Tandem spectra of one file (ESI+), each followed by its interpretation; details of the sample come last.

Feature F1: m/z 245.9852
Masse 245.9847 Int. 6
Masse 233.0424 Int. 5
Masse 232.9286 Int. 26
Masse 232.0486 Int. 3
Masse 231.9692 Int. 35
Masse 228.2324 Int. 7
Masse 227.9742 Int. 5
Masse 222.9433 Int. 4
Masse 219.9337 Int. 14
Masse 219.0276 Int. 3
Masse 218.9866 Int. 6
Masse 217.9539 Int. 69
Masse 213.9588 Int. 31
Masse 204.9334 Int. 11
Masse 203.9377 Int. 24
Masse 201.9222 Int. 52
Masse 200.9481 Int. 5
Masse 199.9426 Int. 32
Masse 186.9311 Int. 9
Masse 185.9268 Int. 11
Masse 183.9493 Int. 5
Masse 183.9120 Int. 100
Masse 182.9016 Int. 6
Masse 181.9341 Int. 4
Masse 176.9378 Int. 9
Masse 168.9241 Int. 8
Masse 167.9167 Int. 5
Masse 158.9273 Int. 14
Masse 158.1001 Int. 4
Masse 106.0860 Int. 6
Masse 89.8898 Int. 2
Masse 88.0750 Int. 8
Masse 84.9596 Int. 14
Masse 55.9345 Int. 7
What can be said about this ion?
Reads as inorganic or metal-containing ion. Confidence 0.80. Eluted at 820 s.

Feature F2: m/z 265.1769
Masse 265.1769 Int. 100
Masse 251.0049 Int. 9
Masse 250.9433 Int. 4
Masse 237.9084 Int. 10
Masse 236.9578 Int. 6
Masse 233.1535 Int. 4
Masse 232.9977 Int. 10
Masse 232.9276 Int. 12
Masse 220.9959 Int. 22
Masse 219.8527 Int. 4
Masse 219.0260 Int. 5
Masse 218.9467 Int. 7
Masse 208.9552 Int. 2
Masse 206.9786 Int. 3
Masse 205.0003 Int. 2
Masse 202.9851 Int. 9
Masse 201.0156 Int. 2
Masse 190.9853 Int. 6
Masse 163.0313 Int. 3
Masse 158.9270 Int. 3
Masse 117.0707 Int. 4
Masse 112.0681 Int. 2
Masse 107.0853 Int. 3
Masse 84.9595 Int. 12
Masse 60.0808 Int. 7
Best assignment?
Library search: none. No confident formula. Eluted at 820 s.

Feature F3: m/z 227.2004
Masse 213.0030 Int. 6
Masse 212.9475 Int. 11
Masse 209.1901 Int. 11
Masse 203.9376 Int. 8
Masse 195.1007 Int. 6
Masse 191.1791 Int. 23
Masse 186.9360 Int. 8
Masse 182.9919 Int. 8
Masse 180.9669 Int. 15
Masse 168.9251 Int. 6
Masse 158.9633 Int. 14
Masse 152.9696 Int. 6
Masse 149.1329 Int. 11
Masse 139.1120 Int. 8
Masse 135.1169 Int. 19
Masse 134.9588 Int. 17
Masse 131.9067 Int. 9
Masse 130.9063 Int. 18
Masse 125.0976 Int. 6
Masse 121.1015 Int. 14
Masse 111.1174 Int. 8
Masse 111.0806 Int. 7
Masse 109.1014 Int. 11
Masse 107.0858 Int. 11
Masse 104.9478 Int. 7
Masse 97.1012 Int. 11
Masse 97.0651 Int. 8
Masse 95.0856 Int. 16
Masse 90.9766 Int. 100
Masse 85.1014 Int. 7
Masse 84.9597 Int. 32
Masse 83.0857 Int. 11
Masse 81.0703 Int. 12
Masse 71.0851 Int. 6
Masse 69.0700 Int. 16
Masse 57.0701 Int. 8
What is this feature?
Fragments: 191.1791 C14H23+, 95.0856 C7H11+, 69.0700 C5H9+. Ion C14H27O2+, likely [M+H]+ of C14H26O2; structure open. Much of the strong signal is not assigned to this ion. Eluted at 822 s.

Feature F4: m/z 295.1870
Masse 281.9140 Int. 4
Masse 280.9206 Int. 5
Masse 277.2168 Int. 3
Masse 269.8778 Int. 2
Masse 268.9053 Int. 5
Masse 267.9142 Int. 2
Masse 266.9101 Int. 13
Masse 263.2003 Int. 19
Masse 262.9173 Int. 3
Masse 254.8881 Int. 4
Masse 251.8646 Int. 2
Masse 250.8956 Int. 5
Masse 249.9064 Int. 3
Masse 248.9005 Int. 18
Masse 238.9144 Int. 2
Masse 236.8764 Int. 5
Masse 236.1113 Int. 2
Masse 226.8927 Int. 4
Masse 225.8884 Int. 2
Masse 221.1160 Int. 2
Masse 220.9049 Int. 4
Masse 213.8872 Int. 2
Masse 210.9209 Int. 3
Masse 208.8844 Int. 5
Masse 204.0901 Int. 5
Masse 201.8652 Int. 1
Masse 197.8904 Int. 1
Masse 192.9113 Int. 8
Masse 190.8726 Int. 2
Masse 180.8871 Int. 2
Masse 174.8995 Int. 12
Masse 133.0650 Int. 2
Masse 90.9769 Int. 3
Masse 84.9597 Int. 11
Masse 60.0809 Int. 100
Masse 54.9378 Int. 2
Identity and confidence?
Tentative composition C12H27N2O6+. The call may need more than this one scan. Confidence 0.62. Eluted at 819 s.
Ranked candidates for C12H23NO6 [M+NH4]+: CCC(C)OC1OC(CO)C(O)C(O)C1NC(C)=O 5%; CCCCOC1OC(CO)C(O)C(O)C1NC(C)=O 5%; tert-Butyl 2-acetamido-2-deoxy-b-glucopyranoside, CC(=O)NC1C(OC(C)(C)C)OC(CO)C(O)C1O 5%; something else 85%

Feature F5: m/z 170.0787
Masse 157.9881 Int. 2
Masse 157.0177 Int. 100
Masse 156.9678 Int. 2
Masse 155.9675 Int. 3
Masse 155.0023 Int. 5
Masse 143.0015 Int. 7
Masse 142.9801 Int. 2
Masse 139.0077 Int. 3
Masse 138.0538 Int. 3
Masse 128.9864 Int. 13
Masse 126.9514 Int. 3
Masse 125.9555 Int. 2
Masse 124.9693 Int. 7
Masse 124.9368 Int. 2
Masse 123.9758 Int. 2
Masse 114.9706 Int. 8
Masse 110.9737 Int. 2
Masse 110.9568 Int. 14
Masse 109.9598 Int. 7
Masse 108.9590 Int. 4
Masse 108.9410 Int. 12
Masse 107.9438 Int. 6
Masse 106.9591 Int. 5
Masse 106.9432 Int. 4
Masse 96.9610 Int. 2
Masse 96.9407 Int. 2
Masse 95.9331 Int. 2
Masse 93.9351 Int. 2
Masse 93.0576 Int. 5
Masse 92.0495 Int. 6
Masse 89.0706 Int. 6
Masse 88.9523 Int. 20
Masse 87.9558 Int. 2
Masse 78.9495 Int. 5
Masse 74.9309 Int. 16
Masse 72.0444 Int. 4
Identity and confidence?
Tentative composition C6H13NNaO3+. Another ion of the same compound would help confirm this. Much of the strong signal is not assigned to this ion. Eluted at 818 s.

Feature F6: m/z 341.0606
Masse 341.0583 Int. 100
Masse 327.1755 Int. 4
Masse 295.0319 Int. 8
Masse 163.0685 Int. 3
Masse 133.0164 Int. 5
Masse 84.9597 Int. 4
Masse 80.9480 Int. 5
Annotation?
Composition C20H14NaO2S+; not identified further. Another ion of the same compound would help confirm this. Eluted at 821 s.

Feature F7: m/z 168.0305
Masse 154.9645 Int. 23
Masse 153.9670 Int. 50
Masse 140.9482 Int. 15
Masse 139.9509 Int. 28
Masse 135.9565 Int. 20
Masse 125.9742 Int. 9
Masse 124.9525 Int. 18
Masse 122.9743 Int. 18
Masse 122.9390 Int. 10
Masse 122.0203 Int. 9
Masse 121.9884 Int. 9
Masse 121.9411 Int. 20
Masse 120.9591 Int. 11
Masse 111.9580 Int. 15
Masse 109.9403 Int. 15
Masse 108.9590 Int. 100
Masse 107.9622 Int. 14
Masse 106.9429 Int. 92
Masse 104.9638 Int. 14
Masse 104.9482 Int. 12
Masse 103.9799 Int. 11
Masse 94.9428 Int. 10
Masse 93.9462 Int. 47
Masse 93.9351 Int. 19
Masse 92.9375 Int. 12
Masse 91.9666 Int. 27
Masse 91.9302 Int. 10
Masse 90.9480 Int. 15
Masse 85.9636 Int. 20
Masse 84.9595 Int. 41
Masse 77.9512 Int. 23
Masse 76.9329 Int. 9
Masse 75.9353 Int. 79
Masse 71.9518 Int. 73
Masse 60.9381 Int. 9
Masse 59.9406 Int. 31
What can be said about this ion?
Reads as inorganic or metal-containing ion. Confidence 0.80. Eluted at 823 s.

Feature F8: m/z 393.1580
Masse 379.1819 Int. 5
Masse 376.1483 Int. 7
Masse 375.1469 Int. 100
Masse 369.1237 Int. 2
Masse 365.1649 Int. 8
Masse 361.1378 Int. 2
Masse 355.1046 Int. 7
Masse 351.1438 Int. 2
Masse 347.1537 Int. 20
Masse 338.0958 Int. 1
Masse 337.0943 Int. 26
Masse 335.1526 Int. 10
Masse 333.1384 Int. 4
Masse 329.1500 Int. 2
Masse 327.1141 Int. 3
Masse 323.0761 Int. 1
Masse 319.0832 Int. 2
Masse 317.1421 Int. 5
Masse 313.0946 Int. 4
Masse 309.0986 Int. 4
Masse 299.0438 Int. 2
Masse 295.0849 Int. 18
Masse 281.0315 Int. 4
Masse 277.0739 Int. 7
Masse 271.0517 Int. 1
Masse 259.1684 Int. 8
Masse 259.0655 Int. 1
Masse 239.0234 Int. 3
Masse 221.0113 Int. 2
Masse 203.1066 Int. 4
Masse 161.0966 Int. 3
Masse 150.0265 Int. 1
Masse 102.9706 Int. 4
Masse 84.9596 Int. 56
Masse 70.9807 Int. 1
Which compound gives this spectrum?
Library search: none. No confident formula. Neutral losses: H2O to 375.1469, C4H8 to 337.0943. Eluted at 824 s.

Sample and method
Source: Mus musculus
Acquired on: Q Exactive HF
This injection: material: pancreatic islets
Project: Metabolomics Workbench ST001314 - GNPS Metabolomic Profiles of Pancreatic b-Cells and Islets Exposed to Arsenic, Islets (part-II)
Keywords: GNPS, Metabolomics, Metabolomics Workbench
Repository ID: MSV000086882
